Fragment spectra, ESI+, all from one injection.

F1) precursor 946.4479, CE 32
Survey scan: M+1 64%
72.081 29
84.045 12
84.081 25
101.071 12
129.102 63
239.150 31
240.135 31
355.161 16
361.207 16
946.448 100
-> Low-mass fragments fit 129.102 C6H13N2O+, 101.071 C4H9N2O+, 84.081 C5H10N+, 84.045 C4H6NO+, 72.081 C4H10N+. Possible markers: 84.081 (lysine or pipecolate immonium), 84.045 (glutamate or glutamine fragment). Formula: undetermined. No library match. Retention 286 s.

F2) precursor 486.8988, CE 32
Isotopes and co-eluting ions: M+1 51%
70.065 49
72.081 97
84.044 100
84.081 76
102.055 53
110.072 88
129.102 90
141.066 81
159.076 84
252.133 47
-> Low-mass fragments fit 159.076 C6H11N2O3+, 141.066 C6H9N2O2+, 129.102 C6H13N2O+, 102.055 C4H8NO2+, 84.081 C5H10N+, 84.044 C4H6NO+, 72.081 C4H10N+, 70.065 C4H8N+. Possible markers: 84.081 (lysine or pipecolate immonium), 84.044 (glutamate or glutamine fragment), 70.065 (proline immonium). Formula: undetermined. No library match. Retention 283 s.

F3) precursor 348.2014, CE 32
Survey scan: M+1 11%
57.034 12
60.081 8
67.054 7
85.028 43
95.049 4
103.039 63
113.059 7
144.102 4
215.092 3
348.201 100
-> Tentatively the lipid CAR 9:1;O3 (C16H29NO7, [M+H]+). Retention 284 s.
Peak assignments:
m/z 348.201 precursor
m/z 215.092 C10H15O5+
m/z 144.102 C7H14NO2+
m/z 113.059 C6H9O2+
m/z 103.039 C4H7O3+
m/z 95.049 C6H7O+
m/z 85.028 C4H5O2+
m/z 67.054 C5H7+
m/z 60.081 C3H10N+
m/z 57.034 C3H5O+

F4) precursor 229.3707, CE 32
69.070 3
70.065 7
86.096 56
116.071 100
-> Formula: undetermined. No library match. The spectrum may be mixed. Retention 279 s.

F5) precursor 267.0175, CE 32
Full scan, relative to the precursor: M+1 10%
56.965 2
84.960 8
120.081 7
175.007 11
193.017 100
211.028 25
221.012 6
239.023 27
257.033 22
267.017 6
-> Likely metal adduct ion. Retention 281 s.

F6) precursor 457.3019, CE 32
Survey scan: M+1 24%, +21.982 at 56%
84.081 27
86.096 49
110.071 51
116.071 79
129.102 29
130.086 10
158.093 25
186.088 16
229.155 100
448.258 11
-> Tentative composition C22H41N4O6+. Retention 285 s.
Peak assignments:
m/z 229.155 C11H21N2O3+
m/z 186.088 C7H12N3O3+
m/z 158.093 C6H12N3O2+
m/z 130.086 C6H12NO2+
m/z 129.102 C6H13N2O+
m/z 116.071 C5H10NO2+
m/z 110.071 C5H8N3+
m/z 86.096 C5H12N+
m/z 84.081 C5H10N+

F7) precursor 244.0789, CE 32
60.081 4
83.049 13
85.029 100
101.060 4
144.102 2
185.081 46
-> C8H15NNaO6+; most likely C8H15NO6 as [M+Na]+. No structure assigned. Class: Organooxygen compounds. This scan alone may not settle the call. The spectrum may be mixed. Retention 280 s.
Peak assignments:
m/z 101.060 C5H9O2+
m/z 85.029 C4H5O2+
m/z 83.049 C5H7O+

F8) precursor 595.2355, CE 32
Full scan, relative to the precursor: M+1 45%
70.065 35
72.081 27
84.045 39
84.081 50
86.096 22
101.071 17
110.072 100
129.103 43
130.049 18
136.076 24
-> Low-mass fragments fit 136.076 C8H10NO+, 130.049 C5H8NO3+, 129.103 C6H13N2O+, 110.072 C5H8N3+, 101.071 C4H9N2O+, 86.096 C5H12N+, 84.081 C5H10N+, 84.045 C4H6NO+, 72.081 C4H10N+, 70.065 C4H8N+. Possible markers: 136.076 (tyrosine immonium), 110.072 (histidine immonium), 86.096 (leucine or isoleucine immonium). Tentative formulas, best first: C25H35N6O11+ 0.17. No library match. Retention 283 s.

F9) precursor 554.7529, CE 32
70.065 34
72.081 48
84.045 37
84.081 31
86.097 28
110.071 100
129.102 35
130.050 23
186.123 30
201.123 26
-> Low-mass fragments fit 130.050 C5H8NO3+, 129.102 C6H13N2O+, 110.071 C5H8N3+, 86.097 C5H12N+, 84.081 C5H10N+, 84.045 C4H6NO+, 72.081 C4H10N+, 70.065 C4H8N+. Possible markers: 110.071 (histidine immonium), 86.097 (leucine or isoleucine immonium), 84.081 (lysine or pipecolate immonium). Formula: undetermined. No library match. The spectrum may be mixed. Retention 285 s.

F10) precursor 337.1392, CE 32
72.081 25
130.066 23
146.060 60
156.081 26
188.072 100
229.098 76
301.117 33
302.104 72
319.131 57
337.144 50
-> C16H21N2O6+; most likely C16H20N2O6 as [M+H]+. No structure assigned. The spectrum may be mixed. Retention 281 s.
Peak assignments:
m/z 337.144 precursor
m/z 301.117 C16H17N2O4+
m/z 229.098 C13H13N2O2+
m/z 156.081 C11H10N+
m/z 146.060 C9H8NO+
m/z 130.066 C9H8N+
m/z 72.081 C4H10N+
Structure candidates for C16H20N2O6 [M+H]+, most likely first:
NC(Cc1cn(C2OCC(O)C(O)C2O)c2ccccc12)C(=O)O: 0.08
NC(Cc1c(C2OCC(O)C(O)C2O)[nH]c2ccccc12)C(=O)O: 0.08
NC(Cc1cn(C2OC(CO)C(O)C2O)c2ccccc12)C(=O)O (in silico): 0.05
O=C(O)C1Cc2c([nH]c3ccccc23)C(C(O)C(O)C(O)CO)N1: 0.05
something else: 0.74

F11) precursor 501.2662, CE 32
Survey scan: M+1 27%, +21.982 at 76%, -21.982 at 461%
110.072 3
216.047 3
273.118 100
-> Formula: undetermined. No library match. Retention 280 s.

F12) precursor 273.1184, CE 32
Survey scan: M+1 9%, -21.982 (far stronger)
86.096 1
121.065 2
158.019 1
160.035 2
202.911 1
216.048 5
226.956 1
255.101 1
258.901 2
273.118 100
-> Low-mass fragments fit 86.096 C5H12N+. Possible markers: 86.096 (leucine or isoleucine immonium). Formula: undetermined. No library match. Retention 280 s.

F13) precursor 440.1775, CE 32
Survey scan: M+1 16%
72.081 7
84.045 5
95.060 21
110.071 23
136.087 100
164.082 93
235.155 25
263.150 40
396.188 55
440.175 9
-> Losses from the precursor: CO2 to 396.188. Tentative formulas, best first: C18H26N5O8+ 0.60. If right, neutral C18H25N5O8, [M+H]+. Assuming C18H26N5O8+: peaks explained: 396.188 C17H26N5O6+, 164.082 C8H10N3O+, 136.087 C7H10N3+, 110.071 C5H8N3+, 95.060 C5H7N2+, 84.045 C4H6NO+, 72.081 C4H10N+. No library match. Retention 280 s.

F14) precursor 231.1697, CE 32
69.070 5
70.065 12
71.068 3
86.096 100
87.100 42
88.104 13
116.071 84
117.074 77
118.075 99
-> C11H23N2O3+; most likely C11H22N2O3 as [M+H]+. No structure assigned. The spectrum may be mixed. Retention 282 s.

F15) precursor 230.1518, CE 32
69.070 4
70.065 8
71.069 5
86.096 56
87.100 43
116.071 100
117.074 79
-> Low-mass fragments fit 116.071 C5H10NO2+, 86.096 C5H12N+, 70.065 C4H8N+. Possible markers: 86.096 (leucine or isoleucine immonium). Formula: undetermined. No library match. The spectrum may be mixed. Retention 285 s.

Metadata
Sample origin: Homo sapiens
MS platform: Thermo Q Exactive HF-X Orbitrap
Material: seminal plasma
Birth outcome: Not-live birth
Clinical group: low semen quality
Sample: chromatography: Reversed phase; Acquity UPLC HSS T3 C18 (100 x 2.1mm, 1.8um); seminal quality: LSQ
Dataset: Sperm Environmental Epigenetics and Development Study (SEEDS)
